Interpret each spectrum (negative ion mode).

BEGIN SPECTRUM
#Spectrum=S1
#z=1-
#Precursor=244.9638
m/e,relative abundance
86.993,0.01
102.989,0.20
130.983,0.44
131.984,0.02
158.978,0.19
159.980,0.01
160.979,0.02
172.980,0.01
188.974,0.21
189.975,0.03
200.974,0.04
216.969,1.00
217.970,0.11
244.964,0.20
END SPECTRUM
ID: Reads as inorganic or metal-containing ion. Estimated probability 0.80. It comes off at 0.7 min. Collision energy 30.

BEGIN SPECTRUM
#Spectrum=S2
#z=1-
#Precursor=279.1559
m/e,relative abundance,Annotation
71.014,0.23,C3H3O2-
108.015,0.07,
132.981,0.11,
134.985,0.09,
160.976,0.07,
162.980,0.08,
173.129,1.00,C8H17N2O2- (C3H6O4 lost)
185.130,0.14,C9H17N2O2- (C2H6O4 lost)
222.935,0.19,
223.938,0.08,
250.930,0.32,
END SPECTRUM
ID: Tentative composition C11H23N2O6-. Another ion of the same compound would help confirm this. Estimated probability 0.88. It comes off at 0.7 min. Collision energy 30.

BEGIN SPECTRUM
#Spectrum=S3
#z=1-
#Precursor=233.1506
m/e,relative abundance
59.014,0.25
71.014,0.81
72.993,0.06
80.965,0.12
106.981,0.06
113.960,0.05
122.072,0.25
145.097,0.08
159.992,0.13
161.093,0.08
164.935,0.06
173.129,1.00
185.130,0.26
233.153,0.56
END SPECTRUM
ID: Ranked ion formulas (unconfirmed): C10H21N2O4-, score 0.85. If right, neutral C10H22N2O4, [M-H]-. Assuming C10H21N2O4-: assigned ions: 185.130 C9H17N2O2-, 173.129 C8H17N2O2-, 161.093 C6H13N2O3-, 145.097 C6H13N2O2-, 72.993 C2HO3-, 71.014 C3H3O2-, 59.014 C2H3O2-. Neutral losses: C2H4O2 to 173.129. It comes off at 0.7 min. Collision energy 30.

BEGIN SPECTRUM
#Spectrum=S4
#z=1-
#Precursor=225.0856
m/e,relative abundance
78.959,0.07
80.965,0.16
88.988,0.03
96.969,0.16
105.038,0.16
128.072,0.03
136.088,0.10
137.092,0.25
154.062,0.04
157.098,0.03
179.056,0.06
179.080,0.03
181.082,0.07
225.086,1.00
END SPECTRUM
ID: The ion is C8H14N2NaO4-. Another ion of the same compound would help confirm this. It comes off at 0.8 min. Collision energy 30.

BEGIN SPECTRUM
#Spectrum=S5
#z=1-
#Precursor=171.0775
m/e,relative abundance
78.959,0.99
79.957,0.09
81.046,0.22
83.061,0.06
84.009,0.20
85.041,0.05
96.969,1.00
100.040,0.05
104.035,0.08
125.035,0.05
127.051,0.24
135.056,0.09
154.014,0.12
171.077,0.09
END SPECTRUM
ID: Tentative composition C7H11N2O3-. Another ion of the same compound would help confirm this. Some main peaks are unassigned, so the spectrum may be mixed. The spectrum may be mixed. It comes off at 0.8 min. Collision energy 30.

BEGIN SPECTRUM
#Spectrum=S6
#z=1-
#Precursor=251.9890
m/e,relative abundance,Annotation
71.014,0.05,C3H3O2- (CH5NNaO6P lost)
72.993,0.06,C2HO3- (C2H7NNaO5P lost)
88.040,0.15,C3H6NO2- (CH2NaO6P lost)
89.024,0.05,C3H5O3- (CH3NNaO5P lost)
101.024,0.06,C4H5O3- (H3NNaO5P lost)
114.056,0.03,
115.003,0.06,C4H3O4- (H5NNaO4P lost)
118.041,0.16,
132.030,1.00,C4H6NO4- (H2NaO4P lost)
133.014,0.04,C4H5O5- (H3NNaO3P lost)
163.025,0.07,
168.028,0.11,
190.098,0.03,
208.109,0.07,
END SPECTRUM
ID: Tentative composition C4H8NNaO8P-. Another ion of the same compound would help confirm this. Estimated probability 0.73. It comes off at 0.8 min. Collision energy 30.

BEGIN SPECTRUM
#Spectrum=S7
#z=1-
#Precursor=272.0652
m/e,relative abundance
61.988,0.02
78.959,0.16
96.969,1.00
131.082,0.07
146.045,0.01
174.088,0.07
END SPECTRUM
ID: Ranked ion formulas (unconfirmed): C6H15N3O7P-, score 0.26. It comes off at 0.8 min. Collision energy 30.

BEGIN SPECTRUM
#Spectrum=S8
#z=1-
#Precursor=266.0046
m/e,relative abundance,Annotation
59.014,0.11,C2H3O2-
87.009,0.03,
89.024,0.05,C3H5O3- (C2H5NNaO5P lost)
96.960,0.14,
96.969,0.05,H2O4P- (C5H8NNaO4 lost)
100.040,0.07,C4H6NO2- (CH4NaO6P lost)
101.024,0.09,C4H5O3- (CH5NNaO5P lost)
102.056,0.21,C4H8NO2- (CH2NaO6P lost)
104.035,0.03,
119.035,0.14,C4H7O4- (CH3NNaO4P lost)
128.035,0.24,C5H6NO3- (H4NaO5P lost)
132.030,0.05,C4H6NO4- (CH4NaO4P lost)
146.046,1.00,C5H8NO4- (H2NaO4P lost)
266.007,0.04,C5H10NNaO8P- precursor
END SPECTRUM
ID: Tentative composition C5H10NNaO8P-. Likely class: Carboxylic acids and derivatives. Another ion of the same compound would help confirm this. Estimated probability 0.70. It comes off at 0.8 min. Collision energy 30.

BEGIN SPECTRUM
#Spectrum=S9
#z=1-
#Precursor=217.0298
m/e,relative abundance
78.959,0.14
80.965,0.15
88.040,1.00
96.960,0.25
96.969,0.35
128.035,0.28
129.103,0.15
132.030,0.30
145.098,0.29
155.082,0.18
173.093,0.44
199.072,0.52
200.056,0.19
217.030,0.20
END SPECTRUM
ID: Unassigned. It comes off at 0.8 min. Collision energy 30.

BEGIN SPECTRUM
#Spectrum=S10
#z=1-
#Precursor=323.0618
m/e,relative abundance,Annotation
59.014,0.19,C2H3O2-
71.014,0.24,C3H3O2-
72.993,0.25,C2HO3-
85.029,0.28,C4H5O2-
87.009,0.56,C3H3O3-
89.024,0.14,C3H5O3-
101.024,0.16,C4H5O3-
103.004,0.56,C3H3O4-
111.020,1.00,
113.024,0.21,
155.010,0.76,
167.021,0.38,
175.025,0.42,C6H7O6- (C5H8O5 lost)
323.062,0.83,C11H15O11- precursor
END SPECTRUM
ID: Tentative composition C11H15O11-. Estimated probability 0.59. It comes off at 0.8 min. Collision energy 30.

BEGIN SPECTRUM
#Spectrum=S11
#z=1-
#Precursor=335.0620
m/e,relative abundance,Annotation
71.014,0.10,C3H3O2-
73.029,0.05,C3H5O2-
85.029,0.12,C4H5O2-
87.009,0.13,C3H3O3-
115.003,0.19,C4H3O4-
139.040,0.13,C7H7O3- (C5H8O8 lost)
165.019,0.17,C8H5O4- (C4H10O7 lost)
167.021,0.08,
169.051,0.05,C8H9O4- (C4H6O7 lost)
173.093,0.12,
175.025,0.60,C6H7O6- (C6H8O5 lost)
215.104,0.12,
245.114,0.07,
335.062,1.00,C12H15O11- precursor
END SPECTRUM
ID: Likely formula C12H16O11 ([M-H]-, ion C12H15O11-). Estimated probability 0.85. It comes off at 0.9 min. Collision energy 30.

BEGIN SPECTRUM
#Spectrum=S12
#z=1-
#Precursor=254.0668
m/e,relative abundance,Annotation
59.014,0.08,C2H3O2- (C9H9NO4 lost)
73.029,0.24,C3H5O2- (C8H7NO4 lost)
96.970,0.11,
101.024,0.07,C4H5O3- (C7H7NO3 lost)
117.019,1.00,C4H5O4- (C7H7NO2 lost)
119.035,0.18,C4H7O4- (C7H5NO2 lost)
124.040,0.07,C6H6NO2- (C5H6O4 lost)
128.036,0.12,C5H6NO3- (C6H6O3 lost)
152.072,0.08,C8H10NO2- (C3H2O4 lost)
152.083,0.08,
168.067,0.06,C8H10NO3- (C3H2O3 lost)
172.062,0.09,C7H10NO4- (C4H2O2 lost)
180.067,0.07,C9H10NO3- (C2H2O3 lost)
184.062,0.06,C8H10NO4- (C3H2O2 lost)
END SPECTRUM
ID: Tentative composition C11H12NO6-. Estimated probability 0.57. It comes off at 0.9 min. Collision energy 30.

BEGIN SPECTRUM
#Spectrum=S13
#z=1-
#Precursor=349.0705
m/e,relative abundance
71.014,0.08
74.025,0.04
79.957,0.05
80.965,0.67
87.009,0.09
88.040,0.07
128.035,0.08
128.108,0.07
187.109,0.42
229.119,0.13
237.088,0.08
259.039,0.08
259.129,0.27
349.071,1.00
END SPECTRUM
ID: Unknown. The spectrum may be mixed. It comes off at 0.9 min. Collision energy 30.

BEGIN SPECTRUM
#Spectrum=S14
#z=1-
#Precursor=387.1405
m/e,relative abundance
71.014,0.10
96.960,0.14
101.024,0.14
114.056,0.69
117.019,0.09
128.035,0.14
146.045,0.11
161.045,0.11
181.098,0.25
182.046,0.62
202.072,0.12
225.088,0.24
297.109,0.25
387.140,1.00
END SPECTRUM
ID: Ranked ion formulas (unconfirmed): C16H23N2O9-, score 0.45. Neutral losses: C6H10O5 to 225.088. It comes off at 0.9 min. Collision energy 30.

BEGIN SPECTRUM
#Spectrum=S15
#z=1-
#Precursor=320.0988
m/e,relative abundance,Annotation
61.988,0.11,
69.044,0.12,
69.047,0.29,
71.014,0.13,C3H3O2-
73.029,0.16,C3H5O2-
80.965,0.14,
114.056,0.11,C5H8NO2-
115.004,0.17,C4H3O4-
117.019,1.00,C4H5O4-
128.035,0.24,C5H6NO3- (C7H12O6 lost)
133.014,0.19,C4H5O5- (C8H13NO4 lost)
140.005,0.11,
202.072,0.37,C8H12NO5- (C4H6O4 lost)
320.102,0.14,C12H18NO9- precursor
END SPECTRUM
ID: Tentative composition C12H18NO9-. Another ion of the same compound would help confirm this. Estimated probability 0.63. It comes off at 1.0 min. Collision energy 30.

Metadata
MS platform: Thermo Scientific Q Exactive Plus
